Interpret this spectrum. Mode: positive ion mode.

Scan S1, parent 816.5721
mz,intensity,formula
104.0932,16,
138.0396,16,C3H8NO5+
184.0606,67,C8H10NO4+
185.0638,14,
244.0770,17,C17H10NO+
445.2348,14,
475.2764,31,
485.2624,56,
486.2626,17,C24H41NO7P+
503.2838,16,
544.3348,100,
545.3412,71,C25H54O10P+
546.3338,26,C28H51O8P+•
598.2706,14,
Assignment: Ion formula probably C44H83NO10P+. Estimated probability 0.60. Eluted at 6.8 min.

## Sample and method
Species: Homo sapiens
Mass spectrometer: maXis
Method: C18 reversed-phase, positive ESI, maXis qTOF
Material: sputum
Data set: Cross Sectional CF Sputum Samples
MassIVE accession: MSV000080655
